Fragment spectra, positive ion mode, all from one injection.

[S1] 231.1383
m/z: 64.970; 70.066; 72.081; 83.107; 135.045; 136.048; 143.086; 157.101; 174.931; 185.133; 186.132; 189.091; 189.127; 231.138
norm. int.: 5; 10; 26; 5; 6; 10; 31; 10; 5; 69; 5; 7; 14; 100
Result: Neutral losses: C2H2O to 189.127, C3H6 to 189.091, CH2O2 to 185.133. Fragments with one fitting formula: 157.101 C12H13+, 143.086 C11H11+, 72.081 C4H10N+, 70.066 C4H8N+. It comes off at 180 s.

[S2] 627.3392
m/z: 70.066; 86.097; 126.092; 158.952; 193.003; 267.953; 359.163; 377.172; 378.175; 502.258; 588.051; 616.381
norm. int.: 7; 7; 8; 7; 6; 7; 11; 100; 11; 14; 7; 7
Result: Fragments with one fitting formula: 126.092 C7H12NO+, 86.097 C5H12N+, 70.066 C4H8N+. It comes off at 225 s.

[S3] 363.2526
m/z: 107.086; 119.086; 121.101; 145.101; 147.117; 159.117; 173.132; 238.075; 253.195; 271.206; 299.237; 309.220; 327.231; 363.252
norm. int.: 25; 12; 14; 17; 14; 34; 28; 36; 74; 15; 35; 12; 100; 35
label: C8H11+; C9H11+; C9H13+; C11H13+; C11H15+; C12H15+; C13H17+; -; C19H25+; C19H27O+; C21H31O+; -; C22H31O2+; C22H35O4+ precursor
Result: Likely formula C22H34O4 ([M+H]+, ion C22H35O4+). Likely class: Steroids and steroid derivatives. It comes off at 245 s.
Structure candidates, most likely first: 12% Dinorhyocholic acid, CC(C(=O)O)C1CCC2C3C(O)C(O)C4CC(O)CCC4(C)C3CCC12C as [M+H-H2O]+; 9% CC1C(=O)OC2CC3C4CCC5CC(O)C(O)CC5(C)C4CCC3(C)C21 as [M+H]+; 8% CC(C(=O)O)C1CCC2C3CCC4CC(O)CCC4(C)C3C(=O)CC12C as [M+H]+; 7% Dinoravicholic acid, CC(C(=O)O)C1C(O)CC2C3C(O)CC4CC(O)CCC4(C)C3CCC21C as [M+H-H2O]+; 64% other

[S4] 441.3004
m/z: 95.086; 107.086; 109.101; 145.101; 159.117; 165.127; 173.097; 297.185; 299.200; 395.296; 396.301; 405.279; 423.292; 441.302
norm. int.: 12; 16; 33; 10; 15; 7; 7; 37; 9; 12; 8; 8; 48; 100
label: C7H11+; C8H11+; C8H13+; C11H13+; C12H15+; C11H17O+; C12H13O+; C20H25O2+; C20H27O2+; C27H39O2+; C27H40O2+•; C28H37O2+; -; C28H41O4+ precursor
Result: Ion formula probably C28H41O4+. It comes off at 300 s.

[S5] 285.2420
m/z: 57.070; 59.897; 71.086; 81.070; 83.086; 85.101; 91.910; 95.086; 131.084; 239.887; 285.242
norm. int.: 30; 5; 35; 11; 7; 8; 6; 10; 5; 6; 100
label: C4H9+; -; C5H11+; C6H9+; C6H11+; C6H13+; -; C7H11+; -; -; C17H33O3+ precursor
Result: A weak lead: MG 14:0, C17H34O4, [M+H-H2O]+. It comes off at 342 s.

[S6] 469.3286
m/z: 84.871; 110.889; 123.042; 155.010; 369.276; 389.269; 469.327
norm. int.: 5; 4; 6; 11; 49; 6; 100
label: -; -; C5H8NaO2+; -; C23H38NaO2+; C24H37O4+; C28H46NaO4+ precursor
Result: Ion formula probably C28H46NaO4+. It comes off at 451 s.

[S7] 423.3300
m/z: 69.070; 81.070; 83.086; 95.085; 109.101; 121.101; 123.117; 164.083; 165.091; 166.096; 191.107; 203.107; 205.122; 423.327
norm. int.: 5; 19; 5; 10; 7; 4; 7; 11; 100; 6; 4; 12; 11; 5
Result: Fragments with one fitting formula: 123.117 C9H15+, 109.101 C8H13+, 95.085 C7H11+, 81.070 C6H9+. Ranked ion formulas (unconfirmed): C22H47O7+ 0.21. It comes off at 559 s.

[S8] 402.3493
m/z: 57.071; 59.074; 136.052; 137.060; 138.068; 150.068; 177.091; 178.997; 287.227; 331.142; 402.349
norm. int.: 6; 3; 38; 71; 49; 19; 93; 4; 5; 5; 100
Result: Fragments with one fitting formula: 57.071 C4H9+. Ranked ion formulas (unconfirmed): C23H49NO2P+ 0.19. It comes off at 582 s.

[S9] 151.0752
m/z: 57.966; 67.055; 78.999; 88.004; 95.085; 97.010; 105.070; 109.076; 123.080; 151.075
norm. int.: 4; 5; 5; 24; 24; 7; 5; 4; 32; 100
label: -; C5H7+; -; -; C7H11+; -; C8H9+; -; C8H11O+; C9H11O2+ precursor
Result: Ion formula probably C9H11O2+. This spectrum alone may not be enough to confirm it. It comes off at 591 s.

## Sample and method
Organism or sample type: Rattus norvegicus
Instrument: Q Exactive
Run details: extract: 50% MeOH; setting: site NY; method: C18 reverse phase, positive mode, Q Exactive; material: cecum
Data set: CMI - SEED - Cecum Metabolomics
